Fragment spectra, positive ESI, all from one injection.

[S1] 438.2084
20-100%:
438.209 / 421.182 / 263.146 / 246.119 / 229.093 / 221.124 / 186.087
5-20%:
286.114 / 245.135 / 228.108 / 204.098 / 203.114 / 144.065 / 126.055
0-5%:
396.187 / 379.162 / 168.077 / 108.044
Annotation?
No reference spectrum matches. No confident formula. Mass differences fit NH3 to 421.182. Low-mass fragments fit 168.077 C7H10N3O2+, 144.065 C6H10NO3+. Eluted at 103 s.

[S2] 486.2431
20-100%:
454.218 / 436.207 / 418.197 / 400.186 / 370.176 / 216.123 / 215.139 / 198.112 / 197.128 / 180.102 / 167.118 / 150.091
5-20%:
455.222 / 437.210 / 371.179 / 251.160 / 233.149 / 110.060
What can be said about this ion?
Likely formula C22H35N3O9 ([M+H]+, ion C22H36N3O9+). Eluted at 71 s.
Peak formulas, by exact mass: 110.060 = C6H8NO+ | 150.091 = C9H12NO+ | 167.118 = C9H15N2O+ | 180.102 = C10H14NO2+ | 197.128 = C10H17N2O2+ | 198.112 = C10H16NO3+ | 215.139 = C10H19N2O3+ | 216.123 = C10H18NO4+ | 233.149 = C10H21N2O4+ | 251.160 = C10H23N2O5+ | 370.176 = C20H24N3O4+ | 400.186 = C21H26N3O5+ | 418.197 = C21H28N3O6+ | 436.207 = C21H30N3O7+ | 454.218 = C21H32N3O8+

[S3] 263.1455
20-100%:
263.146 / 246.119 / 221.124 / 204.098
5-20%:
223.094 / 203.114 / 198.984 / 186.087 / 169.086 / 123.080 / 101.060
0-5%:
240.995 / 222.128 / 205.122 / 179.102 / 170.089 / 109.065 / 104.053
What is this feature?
Likely formula C8H18N6O4 ([M+H]+, ion C8H19N6O4+). Eluted at 101 s.
Chance of each structure for C8H18N6O4 [M+H]+: Streptidine, NC(N)=NC1C(O)C(O)C(O)C(N=C(N)N)C1O, p=0.30 | NN=CNC1C(O)C(O)C(O)C(N=C(N)N)C1O, p=0.05 | none of these, p=0.65
Peak formulas, by exact mass: 179.102 = C6H15N2O4+ | 186.087 = C7H12N3O3+ | 203.114 = C7H15N4O3+ | 204.098 = C7H14N3O4+ | 221.124 = C7H17N4O4+ | 246.119 = C8H16N5O4+ | 263.146 = C8H19N6O4+ (precursor)

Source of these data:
Organism or sample type: Mus musculus
Instrument: Q Exactive
Preparation in this study: Culture extracted with methanol-water (1:1), fractionated by C18 reversed-phase chromatography; fractions analysed on Q Exactive, ESI positive, C18 column, sulfadimethoxine internal standard.
Extract: methanol-water (1:1), C18 fractions
Method: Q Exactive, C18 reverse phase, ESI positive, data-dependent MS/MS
Material: primary neuronal culture
Project: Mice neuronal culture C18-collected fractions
